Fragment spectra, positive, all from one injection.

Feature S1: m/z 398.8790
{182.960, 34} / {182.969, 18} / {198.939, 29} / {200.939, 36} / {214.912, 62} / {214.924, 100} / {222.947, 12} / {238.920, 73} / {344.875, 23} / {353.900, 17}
Likely inorganic or metal-containing ion. RT = 0.4 min

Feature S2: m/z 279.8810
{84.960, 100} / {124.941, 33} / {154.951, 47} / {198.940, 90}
Likely inorganic or metal-containing ion. RT = 0.4 min

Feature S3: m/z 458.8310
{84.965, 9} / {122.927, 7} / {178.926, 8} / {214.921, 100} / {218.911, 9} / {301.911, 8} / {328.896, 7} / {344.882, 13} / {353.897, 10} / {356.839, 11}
Likely inorganic or metal-containing ion. RT = 0.4 min

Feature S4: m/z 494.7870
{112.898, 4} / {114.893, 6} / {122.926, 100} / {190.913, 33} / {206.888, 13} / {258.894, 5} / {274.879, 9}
Likely inorganic or metal-containing ion. RT = 0.4 min

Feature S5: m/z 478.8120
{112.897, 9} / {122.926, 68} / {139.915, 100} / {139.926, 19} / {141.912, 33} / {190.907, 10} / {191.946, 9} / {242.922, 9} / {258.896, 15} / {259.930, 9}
Likely inorganic or metal-containing ion. RT = 0.4 min

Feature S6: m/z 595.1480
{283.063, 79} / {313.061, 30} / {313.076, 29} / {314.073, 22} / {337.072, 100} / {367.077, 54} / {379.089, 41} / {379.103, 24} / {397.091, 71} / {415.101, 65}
Ion formula probably C30H27O13+. RT = 3.3 min.
Annotated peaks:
313.076: C10H17O11+
337.072: C19H13O6+
379.089: C14H19O12+
379.103: C18H19O9+
397.091: C21H17O8+
415.101: C21H19O9+
Candidates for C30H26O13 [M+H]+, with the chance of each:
O=C(C=Cc1ccc(O)c(O)c1)OC1C(c2c(O)cc(O)c3c(=O)cc(-c4ccc(O)cc4)oc23)OC(CO)C(O)C1O, p=0.15
O=C(C=Cc1ccc(O)c(O)c1)OC1C(c2c(O)cc3oc(-c4ccc(O)cc4)cc(=O)c3c2O)OC(CO)C(O)C1O (in silico), p=0.03
something else, p=0.82

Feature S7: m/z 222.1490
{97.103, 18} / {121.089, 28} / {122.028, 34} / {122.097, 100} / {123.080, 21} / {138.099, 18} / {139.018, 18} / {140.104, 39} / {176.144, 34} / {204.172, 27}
Ion formula probably C13H20NO2+. Much of the strong signal is not assigned to this ion. RT = 3.6 min

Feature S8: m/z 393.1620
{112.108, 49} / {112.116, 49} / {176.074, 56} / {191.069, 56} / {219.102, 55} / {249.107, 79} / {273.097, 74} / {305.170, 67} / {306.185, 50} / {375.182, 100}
Ion formula probably C17H30ClN2O4S+. Another ion of the same compound would help confirm this. RT = 4.9 min.
Annotated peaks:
176.074: C7H14NO2S+
191.069: C11H11O3+
249.107: C12H22ClOS+

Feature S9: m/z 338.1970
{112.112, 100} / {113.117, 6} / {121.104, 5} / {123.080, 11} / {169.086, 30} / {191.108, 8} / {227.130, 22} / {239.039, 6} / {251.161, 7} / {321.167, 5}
Ion formula probably C18H28NO5+. The call may need more than this one scan. RT = 5.1 min.
Annotated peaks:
112.112: C7H14N+
123.080: C8H11O+
169.086: C9H13O3+
191.108: C12H15O2+
321.167: C18H25O5+ (NH3 lost)

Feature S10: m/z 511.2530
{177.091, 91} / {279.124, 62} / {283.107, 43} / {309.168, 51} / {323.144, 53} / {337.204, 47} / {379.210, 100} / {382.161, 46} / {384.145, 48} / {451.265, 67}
Ion formula probably C22H35N6O8+. The call may need more than this one scan. RT = 6.7 min.
Annotated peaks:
177.091: C11H13O2+
382.161: C17H24N3O7+
Candidates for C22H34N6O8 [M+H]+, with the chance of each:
CC(NC(=O)C1CCCN1C(=O)CNC(=O)C1CC(O)CN1C(=O)C1CCCN1C(=O)CN)C(=O)O, p=0.39
something else, p=0.61

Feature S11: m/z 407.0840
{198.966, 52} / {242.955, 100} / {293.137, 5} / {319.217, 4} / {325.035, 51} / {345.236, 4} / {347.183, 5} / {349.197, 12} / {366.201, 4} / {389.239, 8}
Likely inorganic or metal-containing ion. RT = 6.7 min

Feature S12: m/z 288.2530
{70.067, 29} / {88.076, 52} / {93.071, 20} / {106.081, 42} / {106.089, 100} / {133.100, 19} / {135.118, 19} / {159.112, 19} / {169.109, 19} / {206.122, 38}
Ion formula probably C16H34NO3+. RT = 7.2 min

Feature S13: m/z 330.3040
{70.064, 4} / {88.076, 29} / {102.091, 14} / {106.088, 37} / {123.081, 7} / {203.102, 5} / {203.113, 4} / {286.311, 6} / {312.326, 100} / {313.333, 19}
Ion formula probably C19H40NO3+. RT = 8.6 min

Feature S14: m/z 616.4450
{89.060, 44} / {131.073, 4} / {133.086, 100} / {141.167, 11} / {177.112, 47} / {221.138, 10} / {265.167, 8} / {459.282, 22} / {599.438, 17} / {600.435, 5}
Ion formula probably C33H62NO9+. Another ion of the same compound would help confirm this. RT = 9.6 min.
Annotated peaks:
265.167: C12H25O6+

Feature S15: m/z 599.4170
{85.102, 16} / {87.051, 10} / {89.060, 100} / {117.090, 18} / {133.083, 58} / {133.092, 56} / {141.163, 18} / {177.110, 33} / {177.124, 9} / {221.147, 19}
Ion formula probably C33H59O9+. RT = 9.6 min

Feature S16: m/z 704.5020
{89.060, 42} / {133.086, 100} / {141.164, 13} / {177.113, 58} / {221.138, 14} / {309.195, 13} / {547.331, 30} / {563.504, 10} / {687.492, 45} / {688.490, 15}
Ion formula probably C37H70NO11+. The call may need more than this one scan. RT = 9.6 min.
Annotated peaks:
141.164: C10H21+
563.504: C36H67O4+

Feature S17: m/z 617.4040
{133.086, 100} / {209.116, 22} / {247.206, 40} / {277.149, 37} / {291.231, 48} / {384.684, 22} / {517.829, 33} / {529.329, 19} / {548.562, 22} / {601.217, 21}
Ion formula probably C36H57O8+. RT = 10.3 min

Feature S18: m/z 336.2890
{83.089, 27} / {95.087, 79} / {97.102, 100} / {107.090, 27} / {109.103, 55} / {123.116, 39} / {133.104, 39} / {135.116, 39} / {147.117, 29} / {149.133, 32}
Ion formula probably C21H38NO2+. Much of the strong signal is not assigned to this ion. RT = 10.3 min

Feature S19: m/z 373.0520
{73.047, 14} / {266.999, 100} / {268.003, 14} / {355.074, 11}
Likely siloxane background ion. RT = 11.2 min

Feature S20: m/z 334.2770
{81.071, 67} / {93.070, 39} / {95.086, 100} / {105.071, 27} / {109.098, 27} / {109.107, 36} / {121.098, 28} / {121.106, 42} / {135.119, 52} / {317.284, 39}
Ion formula probably C21H36NO2+. RT = 11.6 min.
Annotated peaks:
81.071: C6H9+
93.070: C7H9+
95.086: C7H11+
105.071: C8H9+

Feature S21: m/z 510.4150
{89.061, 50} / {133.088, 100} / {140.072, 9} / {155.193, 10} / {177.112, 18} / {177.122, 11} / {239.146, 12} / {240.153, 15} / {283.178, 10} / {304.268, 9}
Ion formula probably C30H56NO5+. RT = 12.0 min.
Annotated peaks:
140.072: C7H10NO2+

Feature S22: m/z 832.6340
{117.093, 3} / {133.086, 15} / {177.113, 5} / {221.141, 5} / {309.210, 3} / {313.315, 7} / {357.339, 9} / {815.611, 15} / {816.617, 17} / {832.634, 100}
The ion is C42H90NO14+. RT = 12.3 min.
Annotated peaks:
133.086: C6H13O3+
177.113: C8H17O4+
815.611: C42H87O14+ (NH3 lost)
832.634: C42H90NO14+ precursor

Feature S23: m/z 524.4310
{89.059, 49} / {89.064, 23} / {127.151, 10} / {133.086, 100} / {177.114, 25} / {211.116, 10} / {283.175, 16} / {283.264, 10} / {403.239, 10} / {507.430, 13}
Ion formula probably C31H58NO5+. RT = 12.4 min.
Annotated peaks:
283.264: C18H35O2+

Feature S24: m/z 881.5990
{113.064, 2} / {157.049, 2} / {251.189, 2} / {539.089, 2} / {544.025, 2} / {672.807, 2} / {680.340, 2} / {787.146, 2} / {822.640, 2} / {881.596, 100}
Ion formula probably C44H90KO14+. Another ion of the same compound would help confirm this. RT = 13.0 min

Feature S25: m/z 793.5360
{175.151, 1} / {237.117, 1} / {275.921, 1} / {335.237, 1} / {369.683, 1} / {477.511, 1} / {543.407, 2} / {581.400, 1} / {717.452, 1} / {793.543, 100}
Ion formula probably C40H82KO12+. Another ion of the same compound would help confirm this. RT = 13.0 min

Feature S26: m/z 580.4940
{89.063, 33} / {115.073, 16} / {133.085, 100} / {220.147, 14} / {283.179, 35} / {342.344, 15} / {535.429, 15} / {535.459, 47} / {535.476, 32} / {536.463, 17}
Ion formula probably C35H66NO5+. RT = 13.1 min.
Annotated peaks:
535.476: C34H63O4+ (CH3NO lost)

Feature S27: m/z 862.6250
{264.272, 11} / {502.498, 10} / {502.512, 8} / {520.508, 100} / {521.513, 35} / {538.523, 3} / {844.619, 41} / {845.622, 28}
C46H88NO13+; most likely C46H87NO13 as [M+H]+. No structure assigned. A better scan would help confirm this. RT = 13.1 min.
Annotated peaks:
502.498: C34H64NO+
520.508: C34H66NO2+
844.619: C46H86NO12+ (H2O lost)

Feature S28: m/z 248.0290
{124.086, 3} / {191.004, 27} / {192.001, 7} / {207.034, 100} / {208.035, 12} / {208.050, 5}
Likely siloxane background ion. RT = 13.2 min

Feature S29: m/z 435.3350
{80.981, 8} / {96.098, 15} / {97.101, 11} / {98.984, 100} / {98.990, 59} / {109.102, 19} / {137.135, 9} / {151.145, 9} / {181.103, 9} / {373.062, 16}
Ion formula probably C22H48N2O4P+. RT = 13.5 min.
Annotated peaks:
97.101: C7H13+
98.984: H4O4P+
109.102: C8H13+
181.103: C14H13+
Candidates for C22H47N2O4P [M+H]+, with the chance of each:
bis(2-aminoethyl) [(Z)-octadec-9-enyl] phosphate, CCCCCCCCC=CCCCCCCCCOP(=O)(OCCN)OCCN, p=0.38
something else, p=0.62

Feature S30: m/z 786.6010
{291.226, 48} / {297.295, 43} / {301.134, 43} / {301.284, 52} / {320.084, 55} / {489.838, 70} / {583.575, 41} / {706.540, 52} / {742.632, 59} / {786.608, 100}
Ion formula probably C44H85NO8P+. RT = 14.5 min

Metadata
Run type: blank
Project: CoverCrop RootExudates LCMS/MS DDA
